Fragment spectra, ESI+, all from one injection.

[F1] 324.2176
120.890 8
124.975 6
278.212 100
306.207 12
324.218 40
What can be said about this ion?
C18H30NO4+; most likely C18H29NO4 as [M+H]+. No structure assigned. Retention 47.4 min.
Candidates for C18H29NO4 [M+H]+, with the chance of each: 47% JA-L-Ile, CCC=CCC1C(=O)CCC1CC(=O)NC(C(=O)O)C(C)CC; 7% CCC=CCC1C(=O)CCC1CC(=O)NC(CC(C)C)C(=O)O; 46% none of these
Peak assignments: 278.212 C17H28NO2+; 306.207 C18H28NO3+; 324.218 C18H30NO4+ (precursor)

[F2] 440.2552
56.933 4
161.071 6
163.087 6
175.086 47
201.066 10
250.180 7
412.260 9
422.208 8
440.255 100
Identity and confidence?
Mass differences fit CO to 412.260. Tentative formulas, best first: C25H34N3O4+ (score 0.65, explains 81%). The first would be C25H33N3O4 as [M+H]+. Under C25H34N3O4+: peaks explained: 412.260 C24H34N3O3+, 250.180 C15H24NO2+, 201.066 C11H9N2O2+, 175.086 C10H11N2O+, 163.087 C9H11N2O+, 161.071 C9H9N2O+. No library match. Retention 48.1 min.

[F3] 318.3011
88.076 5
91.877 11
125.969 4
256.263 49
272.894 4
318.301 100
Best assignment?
C18H40NO3+; most likely C18H39NO3 as [M+H]+. No structure assigned. Retention 48.3 min.
Candidates for C18H39NO3 [M+H]+, with the chance of each: 14% N,N-bis(3-hydroxypropyl)dodecan-1-amine oxide, CCCCCCCCCCCC[N+]([O-])(CCCO)CCCO; 86% none of these
Peak assignments: 88.076 C4H10NO+; 256.263 C16H34NO+; 318.301 C18H40NO3+ (precursor)

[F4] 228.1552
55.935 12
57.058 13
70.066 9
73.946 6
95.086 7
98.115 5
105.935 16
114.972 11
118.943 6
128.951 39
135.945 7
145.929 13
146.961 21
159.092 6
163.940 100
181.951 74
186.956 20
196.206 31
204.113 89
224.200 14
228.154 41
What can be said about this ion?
Likely inorganic or metal-containing ion. Retention 47.0 min.

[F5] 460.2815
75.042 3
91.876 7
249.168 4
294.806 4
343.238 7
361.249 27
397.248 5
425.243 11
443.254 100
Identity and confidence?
Mass differences fit NH3 to 443.254, H2O + NH3 to 425.243. Tentative formulas, best first: C25H38N3O5+ (score 0.75, explains 80%); C21H44NNaO6P+ (score 0.24, explains 73%). Under C25H38N3O5+: main product ions: 443.254 C25H35N2O5+, 425.243 C25H33N2O4+, 397.248 C24H33N2O3+, 361.249 C21H33N2O3+, 343.238 C21H31N2O2+. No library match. Retention 48.2 min.

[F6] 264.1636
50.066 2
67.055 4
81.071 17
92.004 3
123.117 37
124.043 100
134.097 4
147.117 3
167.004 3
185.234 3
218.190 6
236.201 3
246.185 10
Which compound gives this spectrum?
C12H26NO3S+; most likely C12H25NO3S as [M+H]+. No structure assigned. Retention 46.6 min.
Peak assignments: 81.071 C6H9+; 123.117 C9H15+; 124.043 C3H10NO2S+; 134.097 C9H12N+

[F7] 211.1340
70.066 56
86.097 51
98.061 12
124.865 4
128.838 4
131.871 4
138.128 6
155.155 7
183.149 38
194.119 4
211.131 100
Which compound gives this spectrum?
No formula scored well. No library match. Retention 48.3 min.

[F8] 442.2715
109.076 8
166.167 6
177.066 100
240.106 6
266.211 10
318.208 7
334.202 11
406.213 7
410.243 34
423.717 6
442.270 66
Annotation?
C25H36N3O4+; most likely C25H35N3O4 as [M+H]+. No structure assigned. Retention 47.3 min.
Peak assignments: 109.076 C6H9N2+; 177.066 C9H9N2O2+; 334.202 C19H28NO4+; 410.243 C24H32N3O3+; 442.270 C25H36N3O4+ (precursor)

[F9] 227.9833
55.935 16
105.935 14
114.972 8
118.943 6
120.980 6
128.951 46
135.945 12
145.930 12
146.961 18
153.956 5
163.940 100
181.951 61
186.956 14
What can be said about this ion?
Likely inorganic or metal-containing ion. Retention 46.8 min.

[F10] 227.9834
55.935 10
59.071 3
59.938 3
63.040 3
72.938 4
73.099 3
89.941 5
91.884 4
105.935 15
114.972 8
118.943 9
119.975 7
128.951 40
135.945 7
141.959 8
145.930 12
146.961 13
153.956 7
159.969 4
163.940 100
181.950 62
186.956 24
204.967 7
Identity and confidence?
Likely inorganic or metal-containing ion. Retention 48.5 min.

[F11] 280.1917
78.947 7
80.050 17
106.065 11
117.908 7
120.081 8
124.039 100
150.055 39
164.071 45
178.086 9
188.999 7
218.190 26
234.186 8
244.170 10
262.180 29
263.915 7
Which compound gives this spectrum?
C16H26NO3+; most likely C16H25NO3 as [M+H]+. No structure assigned. Retention 48.0 min.
Peak assignments: 80.050 C5H6N+; 106.065 C7H8N+; 120.081 C8H10N+; 124.039 C6H6NO2+; 150.055 C8H8NO2+; 164.071 C9H10NO2+; 178.086 C10H12NO2+; 218.190 C15H24N+; 234.186 C15H24NO+; 244.170 C16H22NO+; 262.180 C16H24NO2+

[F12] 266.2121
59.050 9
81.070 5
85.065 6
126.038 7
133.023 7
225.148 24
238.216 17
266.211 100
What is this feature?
Best ion formula, uncertain: C16H28NO2+. Retention 46.9 min.

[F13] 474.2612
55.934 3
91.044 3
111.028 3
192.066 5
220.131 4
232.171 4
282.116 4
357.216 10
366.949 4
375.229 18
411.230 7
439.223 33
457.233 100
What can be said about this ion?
Best ion formula, uncertain: C25H36N3O6+. Retention 47.3 min.
Peak assignments: 192.066 C10H10NO3+; 232.171 C15H22NO+; 375.229 C21H31N2O4+; 439.223 C25H31N2O5+; 457.233 C25H33N2O6+

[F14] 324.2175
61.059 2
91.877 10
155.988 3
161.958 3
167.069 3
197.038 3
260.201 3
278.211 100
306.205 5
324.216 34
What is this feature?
The ion is C18H30NO4+. A better scan would help confirm this. Retention 48.2 min.
Candidates for C18H29NO4 [M+H]+, with the chance of each: 44% JA-L-Ile, CCC=CCC1C(=O)CCC1CC(=O)NC(C(=O)O)C(C)CC; 8% CCC=CCC1C(=O)CCC1CC(=O)NC(CC(C)C)C(=O)O; 48% none of these
Peak assignments: 278.211 C17H28NO2+; 324.216 C18H30NO4+ (precursor)

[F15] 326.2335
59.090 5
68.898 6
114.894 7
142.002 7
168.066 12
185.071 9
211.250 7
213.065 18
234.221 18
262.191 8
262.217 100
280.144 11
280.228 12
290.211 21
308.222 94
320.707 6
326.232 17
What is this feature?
C18H32NO4+; most likely C18H31NO4 as [M+H]+. No structure assigned. Retention 48.8 min.
Peak assignments: 168.066 C8H10NO3+; 262.217 C17H28NO+; 280.228 C17H30NO2+; 290.211 C18H28NO2+; 308.222 C18H30NO3+; 326.232 C18H32NO4+ (precursor)

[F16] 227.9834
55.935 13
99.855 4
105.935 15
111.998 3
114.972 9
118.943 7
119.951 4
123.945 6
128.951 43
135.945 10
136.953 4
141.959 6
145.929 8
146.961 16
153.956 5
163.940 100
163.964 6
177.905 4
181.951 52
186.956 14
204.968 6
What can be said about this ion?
Likely inorganic or metal-containing ion. Retention 47.6 min.

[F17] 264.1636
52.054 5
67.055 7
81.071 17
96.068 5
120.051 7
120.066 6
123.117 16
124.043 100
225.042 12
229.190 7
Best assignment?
C12H26NO3S+; most likely C12H25NO3S as [M+H]+. No structure assigned. Retention 47.6 min.
Peak assignments: 67.055 C5H7+; 81.071 C6H9+; 120.066 C4H10NO3+; 123.117 C9H15+; 124.043 C3H10NO2S+

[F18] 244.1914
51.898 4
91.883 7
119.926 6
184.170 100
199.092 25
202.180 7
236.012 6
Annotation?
C13H26NO3+; most likely C13H25NO3 as [M+H]+. No structure assigned. Retention 47.5 min.
Candidates for C13H25NO3 [M+H]+, with the chance of each: 46% 11-acetamidoundecanoic acid, CC(=O)NCCCCCCCCCCC(=O)O; 4% 10-acetamido-3-methyldecanoic acid, CC(=O)NCCCCCCCC(C)CC(=O)O; 50% none of these
Peak assignments: 184.170 C11H22NO+; 202.180 C11H24NO2+

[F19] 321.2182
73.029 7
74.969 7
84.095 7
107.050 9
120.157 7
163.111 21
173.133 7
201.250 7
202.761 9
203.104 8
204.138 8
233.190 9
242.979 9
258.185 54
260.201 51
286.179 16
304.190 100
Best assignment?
C18H29N2O3+; most likely C18H25NO3 as [M+NH4]+. No structure assigned. Retention 46.5 min.
Peak assignments: 73.029 C3H5O2+; 107.050 C7H7O+; 163.111 C11H15O+; 173.133 C13H17+; 204.138 C13H18NO+; 233.190 C16H25O+; 258.185 C17H24NO+; 260.201 C17H26NO+

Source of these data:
Organism: Streptomyces coelicolor
MS platform: Diones UltiMate 3000
Preparation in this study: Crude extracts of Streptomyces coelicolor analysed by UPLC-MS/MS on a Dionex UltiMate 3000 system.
Dataset: Streptomyces data August 2019
Repository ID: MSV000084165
